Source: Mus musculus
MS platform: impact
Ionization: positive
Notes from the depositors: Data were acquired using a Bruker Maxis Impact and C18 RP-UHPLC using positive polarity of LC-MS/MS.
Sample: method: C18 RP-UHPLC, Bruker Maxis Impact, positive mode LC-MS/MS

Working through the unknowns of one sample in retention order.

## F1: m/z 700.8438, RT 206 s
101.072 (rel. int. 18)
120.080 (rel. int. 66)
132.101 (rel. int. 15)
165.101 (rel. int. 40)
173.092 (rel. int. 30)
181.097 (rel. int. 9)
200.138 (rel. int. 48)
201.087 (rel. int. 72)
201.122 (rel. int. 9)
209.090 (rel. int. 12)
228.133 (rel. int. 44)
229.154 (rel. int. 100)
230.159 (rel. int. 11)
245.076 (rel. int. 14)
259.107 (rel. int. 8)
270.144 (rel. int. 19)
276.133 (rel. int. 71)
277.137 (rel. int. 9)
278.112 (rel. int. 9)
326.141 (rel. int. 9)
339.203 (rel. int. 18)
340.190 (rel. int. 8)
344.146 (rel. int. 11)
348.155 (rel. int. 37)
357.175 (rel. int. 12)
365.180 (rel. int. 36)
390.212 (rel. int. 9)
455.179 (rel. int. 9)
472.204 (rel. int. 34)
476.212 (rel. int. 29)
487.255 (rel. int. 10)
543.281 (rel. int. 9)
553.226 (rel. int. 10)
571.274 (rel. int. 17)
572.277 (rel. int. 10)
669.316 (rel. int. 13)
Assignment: Low-mass fragments fit 173.092 C7H13N2O3+, 101.072 C4H9N2O+.

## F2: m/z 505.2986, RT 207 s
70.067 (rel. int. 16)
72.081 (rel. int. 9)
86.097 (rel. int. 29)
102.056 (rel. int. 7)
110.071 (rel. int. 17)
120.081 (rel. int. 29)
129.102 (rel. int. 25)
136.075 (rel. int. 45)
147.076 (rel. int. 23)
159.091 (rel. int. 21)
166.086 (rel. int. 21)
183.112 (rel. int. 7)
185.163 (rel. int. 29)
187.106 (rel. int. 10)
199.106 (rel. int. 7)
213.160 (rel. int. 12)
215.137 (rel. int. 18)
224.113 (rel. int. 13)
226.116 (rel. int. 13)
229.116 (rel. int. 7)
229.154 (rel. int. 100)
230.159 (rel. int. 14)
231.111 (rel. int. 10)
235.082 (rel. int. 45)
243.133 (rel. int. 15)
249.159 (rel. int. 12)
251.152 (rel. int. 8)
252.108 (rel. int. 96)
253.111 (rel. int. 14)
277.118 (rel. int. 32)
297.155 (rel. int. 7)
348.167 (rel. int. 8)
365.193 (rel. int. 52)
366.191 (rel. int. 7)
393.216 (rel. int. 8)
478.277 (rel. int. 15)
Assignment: Low-mass fragments fit 159.091 C10H11N2+, 147.076 C5H11N2O3+, 110.071 C5H8N3+, 86.097 C5H12N+, 72.081 C4H10N+. Possible markers: 159.091 (tryptophan immonium), 110.071 (histidine immonium), 86.097 (leucine or isoleucine immonium). Tentative formulas, best first: C21H41N6O8+, score 0.12.

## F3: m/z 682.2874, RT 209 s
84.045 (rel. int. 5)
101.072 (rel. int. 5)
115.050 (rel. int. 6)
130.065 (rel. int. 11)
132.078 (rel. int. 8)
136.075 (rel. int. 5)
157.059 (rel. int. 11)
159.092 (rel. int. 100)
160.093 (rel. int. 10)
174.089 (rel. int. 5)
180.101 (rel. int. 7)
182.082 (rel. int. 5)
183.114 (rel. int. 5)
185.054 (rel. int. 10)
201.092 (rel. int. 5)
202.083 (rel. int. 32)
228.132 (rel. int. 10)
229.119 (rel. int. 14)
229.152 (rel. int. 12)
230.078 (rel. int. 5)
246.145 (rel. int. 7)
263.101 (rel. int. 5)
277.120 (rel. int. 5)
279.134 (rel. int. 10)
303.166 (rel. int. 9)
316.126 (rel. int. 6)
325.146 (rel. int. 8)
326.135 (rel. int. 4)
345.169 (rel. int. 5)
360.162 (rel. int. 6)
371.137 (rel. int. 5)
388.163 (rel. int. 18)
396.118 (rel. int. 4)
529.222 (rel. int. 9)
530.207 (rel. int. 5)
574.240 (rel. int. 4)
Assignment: Low-mass fragments fit 159.092 C10H11N2+, 130.065 C9H8N+, 115.050 C4H7N2O2+. Possible markers: 159.092 (tryptophan immonium).

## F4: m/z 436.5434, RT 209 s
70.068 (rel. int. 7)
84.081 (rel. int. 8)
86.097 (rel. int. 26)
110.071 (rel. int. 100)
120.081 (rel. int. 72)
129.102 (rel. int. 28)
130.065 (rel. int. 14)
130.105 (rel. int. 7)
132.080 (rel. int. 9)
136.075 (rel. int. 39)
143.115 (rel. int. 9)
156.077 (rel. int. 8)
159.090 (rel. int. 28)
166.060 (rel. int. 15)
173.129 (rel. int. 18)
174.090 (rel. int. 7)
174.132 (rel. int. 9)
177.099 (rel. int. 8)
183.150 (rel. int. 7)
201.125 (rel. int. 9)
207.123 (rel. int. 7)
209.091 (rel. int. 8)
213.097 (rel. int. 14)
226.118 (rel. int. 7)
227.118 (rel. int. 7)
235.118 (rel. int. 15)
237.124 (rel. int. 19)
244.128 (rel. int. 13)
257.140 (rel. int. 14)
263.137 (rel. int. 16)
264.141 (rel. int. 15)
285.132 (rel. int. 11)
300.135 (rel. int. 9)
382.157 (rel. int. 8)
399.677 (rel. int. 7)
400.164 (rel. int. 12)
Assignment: Low-mass fragments fit 173.129 C8H17N2O2+, 132.080 C9H10N+, 130.065 C9H8N+, 129.102 C6H13N2O+, 110.071 C5H8N3+, 86.097 C5H12N+, 84.081 C5H10N+. Possible markers: 110.071 (histidine immonium), 86.097 (leucine or isoleucine immonium).

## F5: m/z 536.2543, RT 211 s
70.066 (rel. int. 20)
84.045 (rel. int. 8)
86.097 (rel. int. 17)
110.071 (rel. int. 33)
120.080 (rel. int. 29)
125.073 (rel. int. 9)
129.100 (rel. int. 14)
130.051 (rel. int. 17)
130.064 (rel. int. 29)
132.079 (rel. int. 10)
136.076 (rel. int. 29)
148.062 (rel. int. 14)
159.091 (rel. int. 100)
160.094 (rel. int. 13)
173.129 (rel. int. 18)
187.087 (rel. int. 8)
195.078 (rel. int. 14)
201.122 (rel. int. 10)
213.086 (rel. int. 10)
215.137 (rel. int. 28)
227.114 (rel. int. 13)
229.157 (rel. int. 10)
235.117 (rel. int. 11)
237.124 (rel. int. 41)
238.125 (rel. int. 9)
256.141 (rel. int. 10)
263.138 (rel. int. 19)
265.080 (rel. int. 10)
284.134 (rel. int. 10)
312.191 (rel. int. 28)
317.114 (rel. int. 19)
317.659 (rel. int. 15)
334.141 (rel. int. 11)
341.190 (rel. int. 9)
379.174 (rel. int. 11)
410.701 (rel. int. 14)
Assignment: Low-mass fragments fit 159.091 C10H11N2+, 136.076 C8H10NO+, 110.071 C5H8N3+, 86.097 C5H12N+. Possible markers: 159.091 (tryptophan immonium), 136.076 (tyrosine immonium), 110.071 (histidine immonium).

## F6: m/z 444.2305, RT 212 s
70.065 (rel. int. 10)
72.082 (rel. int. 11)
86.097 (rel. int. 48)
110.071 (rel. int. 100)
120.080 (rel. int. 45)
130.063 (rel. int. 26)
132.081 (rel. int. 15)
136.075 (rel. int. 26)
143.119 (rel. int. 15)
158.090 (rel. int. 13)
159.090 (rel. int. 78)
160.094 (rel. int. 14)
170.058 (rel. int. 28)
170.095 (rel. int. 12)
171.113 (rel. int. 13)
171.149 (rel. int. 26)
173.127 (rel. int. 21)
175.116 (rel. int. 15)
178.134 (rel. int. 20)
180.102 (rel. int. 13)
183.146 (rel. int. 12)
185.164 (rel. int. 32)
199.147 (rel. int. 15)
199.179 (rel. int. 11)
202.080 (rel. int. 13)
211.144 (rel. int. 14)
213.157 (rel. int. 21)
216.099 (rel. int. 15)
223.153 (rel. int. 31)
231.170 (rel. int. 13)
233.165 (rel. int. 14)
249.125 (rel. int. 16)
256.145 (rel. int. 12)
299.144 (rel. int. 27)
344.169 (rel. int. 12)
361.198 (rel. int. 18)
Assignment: Low-mass fragments fit 132.081 C9H10N+, 110.071 C5H8N3+, 86.097 C5H12N+, 70.065 C4H8N+. Possible markers: 110.071 (histidine immonium), 86.097 (leucine or isoleucine immonium).

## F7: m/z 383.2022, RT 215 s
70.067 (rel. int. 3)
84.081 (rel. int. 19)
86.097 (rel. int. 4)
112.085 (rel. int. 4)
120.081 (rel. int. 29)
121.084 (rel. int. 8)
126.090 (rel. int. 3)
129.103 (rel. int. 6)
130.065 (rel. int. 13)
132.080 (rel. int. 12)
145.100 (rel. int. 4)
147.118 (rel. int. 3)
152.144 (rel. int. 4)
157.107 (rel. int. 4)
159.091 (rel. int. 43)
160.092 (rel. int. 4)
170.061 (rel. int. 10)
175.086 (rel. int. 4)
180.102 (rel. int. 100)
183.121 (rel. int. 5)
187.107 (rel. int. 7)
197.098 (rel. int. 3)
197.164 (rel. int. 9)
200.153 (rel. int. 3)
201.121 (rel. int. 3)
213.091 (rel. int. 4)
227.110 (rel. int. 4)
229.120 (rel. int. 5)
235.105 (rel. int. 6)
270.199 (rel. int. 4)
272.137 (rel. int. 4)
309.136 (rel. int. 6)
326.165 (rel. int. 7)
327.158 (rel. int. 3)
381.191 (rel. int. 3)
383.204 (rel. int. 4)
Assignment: Low-mass fragments fit 159.091 C10H11N2+, 130.065 C9H8N+, 129.103 C6H13N2O+, 84.081 C5H10N+. Possible markers: 159.091 (tryptophan immonium), 84.081 (lysine or pipecolate immonium).

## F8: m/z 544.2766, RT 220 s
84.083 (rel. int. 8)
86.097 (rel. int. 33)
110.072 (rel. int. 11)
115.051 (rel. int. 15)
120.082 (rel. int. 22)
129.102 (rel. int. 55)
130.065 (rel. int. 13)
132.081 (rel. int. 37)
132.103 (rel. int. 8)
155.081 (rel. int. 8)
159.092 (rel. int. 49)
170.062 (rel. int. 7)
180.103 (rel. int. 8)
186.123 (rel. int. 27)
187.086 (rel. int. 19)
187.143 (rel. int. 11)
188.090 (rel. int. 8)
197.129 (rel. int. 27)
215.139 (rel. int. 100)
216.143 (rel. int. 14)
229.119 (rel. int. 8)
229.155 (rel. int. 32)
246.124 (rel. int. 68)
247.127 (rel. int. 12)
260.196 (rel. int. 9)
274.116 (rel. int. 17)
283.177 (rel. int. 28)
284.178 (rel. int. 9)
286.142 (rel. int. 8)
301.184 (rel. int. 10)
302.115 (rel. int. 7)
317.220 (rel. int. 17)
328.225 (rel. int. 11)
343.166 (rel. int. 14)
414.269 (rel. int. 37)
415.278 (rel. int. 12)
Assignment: Low-mass fragments fit 159.092 C10H11N2+, 132.081 C9H10N+, 130.065 C9H8N+, 129.102 C6H13N2O+, 86.097 C5H12N+. Possible markers: 159.092 (tryptophan immonium), 86.097 (leucine or isoleucine immonium).

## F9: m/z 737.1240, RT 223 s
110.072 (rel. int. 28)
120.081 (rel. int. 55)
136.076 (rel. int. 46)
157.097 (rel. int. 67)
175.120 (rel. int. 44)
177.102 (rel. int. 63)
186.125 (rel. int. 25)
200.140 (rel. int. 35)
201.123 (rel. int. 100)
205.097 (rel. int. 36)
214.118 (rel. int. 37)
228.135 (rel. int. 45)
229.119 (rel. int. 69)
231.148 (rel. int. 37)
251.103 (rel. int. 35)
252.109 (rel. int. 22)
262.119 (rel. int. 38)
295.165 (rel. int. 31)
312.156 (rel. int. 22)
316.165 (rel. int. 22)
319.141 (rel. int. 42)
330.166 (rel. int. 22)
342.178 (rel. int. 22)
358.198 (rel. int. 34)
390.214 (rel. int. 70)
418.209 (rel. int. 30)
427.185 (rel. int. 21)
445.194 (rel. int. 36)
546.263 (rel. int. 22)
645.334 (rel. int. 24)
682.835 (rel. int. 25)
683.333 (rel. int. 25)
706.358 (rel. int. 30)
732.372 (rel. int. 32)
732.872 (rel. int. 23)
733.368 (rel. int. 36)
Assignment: Low-mass fragments fit 136.076 C8H10NO+. Possible markers: 136.076 (tyrosine immonium).

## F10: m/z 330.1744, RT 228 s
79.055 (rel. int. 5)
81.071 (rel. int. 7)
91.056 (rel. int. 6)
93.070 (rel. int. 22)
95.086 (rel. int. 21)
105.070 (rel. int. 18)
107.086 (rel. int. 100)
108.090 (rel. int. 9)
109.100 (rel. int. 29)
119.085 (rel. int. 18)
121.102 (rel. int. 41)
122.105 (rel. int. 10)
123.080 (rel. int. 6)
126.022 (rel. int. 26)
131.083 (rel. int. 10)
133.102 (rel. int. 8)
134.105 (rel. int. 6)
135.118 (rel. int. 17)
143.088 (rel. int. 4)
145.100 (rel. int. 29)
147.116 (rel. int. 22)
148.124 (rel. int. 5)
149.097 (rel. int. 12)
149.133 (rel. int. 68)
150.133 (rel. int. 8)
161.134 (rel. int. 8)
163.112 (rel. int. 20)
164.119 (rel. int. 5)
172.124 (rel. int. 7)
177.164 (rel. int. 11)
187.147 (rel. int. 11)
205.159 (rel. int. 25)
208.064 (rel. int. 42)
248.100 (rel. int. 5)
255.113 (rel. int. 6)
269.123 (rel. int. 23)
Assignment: Low-mass fragments fit 163.112 C11H15O+, 135.118 C10H15+, 133.102 C10H13+, 121.102 C9H13+, 119.085 C9H11+, 107.086 C8H11+, 105.070 C8H9+, 95.086 C7H11+, 93.070 C7H9+.

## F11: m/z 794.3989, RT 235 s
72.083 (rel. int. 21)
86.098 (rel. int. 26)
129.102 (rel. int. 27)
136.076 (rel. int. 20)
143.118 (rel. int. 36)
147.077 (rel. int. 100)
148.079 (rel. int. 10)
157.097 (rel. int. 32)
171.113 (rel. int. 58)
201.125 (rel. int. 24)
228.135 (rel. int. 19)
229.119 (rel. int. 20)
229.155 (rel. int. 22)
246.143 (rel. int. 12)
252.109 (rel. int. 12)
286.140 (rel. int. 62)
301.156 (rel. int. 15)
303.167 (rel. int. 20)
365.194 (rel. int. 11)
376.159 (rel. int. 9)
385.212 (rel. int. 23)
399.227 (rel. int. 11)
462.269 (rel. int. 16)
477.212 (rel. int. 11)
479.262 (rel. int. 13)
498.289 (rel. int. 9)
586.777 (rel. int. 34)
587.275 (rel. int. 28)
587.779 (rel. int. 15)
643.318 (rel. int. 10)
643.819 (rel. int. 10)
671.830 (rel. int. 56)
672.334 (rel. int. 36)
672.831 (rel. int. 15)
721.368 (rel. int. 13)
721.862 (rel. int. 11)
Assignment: Low-mass fragments fit 157.097 C7H13N2O2+, 147.077 C5H11N2O3+, 143.118 C7H15N2O+, 136.076 C8H10NO+. Possible markers: 136.076 (tyrosine immonium).

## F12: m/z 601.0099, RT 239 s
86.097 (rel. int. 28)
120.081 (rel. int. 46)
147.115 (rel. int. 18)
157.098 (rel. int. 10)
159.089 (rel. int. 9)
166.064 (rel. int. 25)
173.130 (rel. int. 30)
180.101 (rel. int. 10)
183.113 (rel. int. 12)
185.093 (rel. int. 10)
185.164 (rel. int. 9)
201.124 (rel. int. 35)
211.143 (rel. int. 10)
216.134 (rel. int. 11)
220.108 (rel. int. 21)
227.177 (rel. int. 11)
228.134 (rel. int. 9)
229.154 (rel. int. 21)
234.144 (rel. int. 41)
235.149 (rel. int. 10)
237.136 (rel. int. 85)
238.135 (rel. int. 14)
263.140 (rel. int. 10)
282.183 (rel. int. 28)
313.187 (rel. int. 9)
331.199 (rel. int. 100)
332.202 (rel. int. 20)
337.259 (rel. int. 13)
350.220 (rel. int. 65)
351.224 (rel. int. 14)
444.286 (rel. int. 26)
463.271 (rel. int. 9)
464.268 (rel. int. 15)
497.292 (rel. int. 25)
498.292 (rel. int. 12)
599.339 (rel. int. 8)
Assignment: Low-mass fragments fit 86.097 C5H12N+. Possible markers: 86.097 (leucine or isoleucine immonium).

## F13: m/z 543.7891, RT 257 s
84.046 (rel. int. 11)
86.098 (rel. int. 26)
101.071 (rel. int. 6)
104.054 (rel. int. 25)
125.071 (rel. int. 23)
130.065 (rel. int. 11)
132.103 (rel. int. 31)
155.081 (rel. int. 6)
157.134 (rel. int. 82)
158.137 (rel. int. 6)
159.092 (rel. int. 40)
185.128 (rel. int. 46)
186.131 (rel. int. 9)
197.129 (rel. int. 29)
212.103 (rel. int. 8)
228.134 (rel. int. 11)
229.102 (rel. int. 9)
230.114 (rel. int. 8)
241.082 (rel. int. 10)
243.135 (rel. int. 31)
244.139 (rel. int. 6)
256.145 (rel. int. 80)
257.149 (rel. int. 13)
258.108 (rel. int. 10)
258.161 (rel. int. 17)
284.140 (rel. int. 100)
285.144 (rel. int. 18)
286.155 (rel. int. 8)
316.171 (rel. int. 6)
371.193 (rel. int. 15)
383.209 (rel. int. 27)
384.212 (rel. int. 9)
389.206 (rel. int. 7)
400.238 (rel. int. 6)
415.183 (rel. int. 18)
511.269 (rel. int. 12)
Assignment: Low-mass fragments fit 159.092 C10H11N2+, 157.134 C8H17N2O+, 155.081 C7H11N2O2+, 132.103 C6H14NO2+, 130.065 C9H8N+, 125.071 C6H9N2O+, 101.071 C4H9N2O+. Possible markers: 159.092 (tryptophan immonium).

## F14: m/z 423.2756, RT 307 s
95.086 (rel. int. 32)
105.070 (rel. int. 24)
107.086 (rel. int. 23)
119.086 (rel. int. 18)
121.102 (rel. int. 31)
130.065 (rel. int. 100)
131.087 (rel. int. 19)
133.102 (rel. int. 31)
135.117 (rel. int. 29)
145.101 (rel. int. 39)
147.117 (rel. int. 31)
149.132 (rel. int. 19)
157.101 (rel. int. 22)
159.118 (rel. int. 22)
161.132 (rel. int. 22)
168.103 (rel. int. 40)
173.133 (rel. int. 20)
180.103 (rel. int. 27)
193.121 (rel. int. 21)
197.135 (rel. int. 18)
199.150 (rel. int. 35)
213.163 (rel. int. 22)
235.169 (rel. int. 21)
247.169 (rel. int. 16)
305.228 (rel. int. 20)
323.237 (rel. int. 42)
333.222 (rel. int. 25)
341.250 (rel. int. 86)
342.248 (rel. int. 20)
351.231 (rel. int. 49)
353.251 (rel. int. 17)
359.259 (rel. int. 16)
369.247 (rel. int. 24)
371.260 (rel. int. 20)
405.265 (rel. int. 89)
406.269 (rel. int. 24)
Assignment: C24H39O6+; most likely C24H38O6 as [M+H]+. No structure assigned. This scan alone may not settle the call. Confidence 0.89.
Assigned peaks: 95.086 C7H11+ | 105.070 C8H9+ | 107.086 C8H11+ | 119.086 C9H11+ | 121.102 C9H13+ | 133.102 C10H13+ | 135.117 C10H15+ | 145.101 C11H13+ | 147.117 C11H15+ | 149.132 C11H17+ | 157.101 C12H13+ | 161.132 C12H17+ | 173.133 C13H17+ | 213.163 C16H21+ | 235.169 C15H23O2+ | 247.169 C16H23O2+ | 323.237 C23H31O+ | 333.222 C24H29O+ | 351.231 C24H31O2+ | 359.259 C23H35O3+ | 405.265 C24H37O5+

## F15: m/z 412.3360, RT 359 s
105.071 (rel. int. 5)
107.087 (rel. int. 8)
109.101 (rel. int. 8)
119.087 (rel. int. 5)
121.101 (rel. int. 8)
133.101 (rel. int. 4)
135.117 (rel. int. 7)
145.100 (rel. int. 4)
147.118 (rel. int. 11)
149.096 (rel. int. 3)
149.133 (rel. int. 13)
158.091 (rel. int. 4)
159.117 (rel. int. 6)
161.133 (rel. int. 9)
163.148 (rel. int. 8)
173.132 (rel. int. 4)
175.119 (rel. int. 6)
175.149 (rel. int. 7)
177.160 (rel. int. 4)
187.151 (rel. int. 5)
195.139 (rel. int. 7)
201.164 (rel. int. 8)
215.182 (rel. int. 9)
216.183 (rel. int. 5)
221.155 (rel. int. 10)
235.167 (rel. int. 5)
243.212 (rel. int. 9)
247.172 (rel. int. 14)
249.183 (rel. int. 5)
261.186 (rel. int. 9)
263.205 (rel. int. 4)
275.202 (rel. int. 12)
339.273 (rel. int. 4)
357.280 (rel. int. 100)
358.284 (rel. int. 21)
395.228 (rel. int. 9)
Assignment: Low-mass fragments fit 163.148 C12H19+, 161.133 C12H17+, 159.117 C12H15+, 149.133 C11H17+, 147.118 C11H15+, 135.117 C10H15+, 121.101 C9H13+, 109.101 C8H13+.

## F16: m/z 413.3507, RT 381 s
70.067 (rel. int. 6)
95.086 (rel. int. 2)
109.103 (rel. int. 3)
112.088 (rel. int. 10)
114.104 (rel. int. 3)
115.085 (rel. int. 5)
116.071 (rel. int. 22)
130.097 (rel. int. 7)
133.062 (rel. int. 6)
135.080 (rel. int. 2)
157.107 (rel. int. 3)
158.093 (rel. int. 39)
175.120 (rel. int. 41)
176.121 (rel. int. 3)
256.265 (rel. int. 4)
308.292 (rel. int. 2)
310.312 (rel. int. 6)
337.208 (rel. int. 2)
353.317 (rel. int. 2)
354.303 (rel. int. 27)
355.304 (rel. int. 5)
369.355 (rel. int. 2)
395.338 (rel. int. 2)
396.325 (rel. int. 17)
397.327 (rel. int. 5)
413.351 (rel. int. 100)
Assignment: C22H45N4O3+; most likely C22H44N4O3 as [M+H]+. No structure assigned. This scan alone may not settle the call. Confidence 0.92.
Assigned peaks: 95.086 C7H11+ | 116.071 C5H10NO2+ | 130.097 C5H12N3O+ | 133.062 C4H9N2O3+ | 135.080 C9H11O+ | 158.093 C6H12N3O2+ | 175.120 C6H15N4O2+ | 310.312 C20H40NO+ | 353.317 C21H41N2O2+ | 395.338 C22H43N4O2+ | 413.351 C22H45N4O3+ precursor
Ranked candidates for C22H44N4O3 [M+H]+: 15% C16:0 N-Acyl Arginine, CCCCCCCCCCCCCCCC(=O)NC(CCCN=C(N)N)C(=O)O | 85% something else

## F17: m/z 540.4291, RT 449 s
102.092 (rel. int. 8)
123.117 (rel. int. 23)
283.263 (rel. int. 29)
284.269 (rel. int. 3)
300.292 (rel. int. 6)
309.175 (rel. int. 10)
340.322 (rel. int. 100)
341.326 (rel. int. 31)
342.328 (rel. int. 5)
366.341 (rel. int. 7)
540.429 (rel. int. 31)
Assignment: C31H58NO6+; most likely C31H57NO6 as [M+H]+. No structure assigned. Confidence 0.81.
Assigned peaks: 102.092 C5H12NO+ | 123.117 C9H15+ | 283.263 C18H35O2+ | 340.322 C21H42NO2+ | 540.429 C31H58NO6+ precursor
Ranked candidates for C31H57NO6 [M+H]+: 23% CCCCCCCCCCCCCCCC(=O)OCCN1C(C)(C)CC(OC(=O)CCC(=O)O)CC1(C)C (in silico) | 77% something else
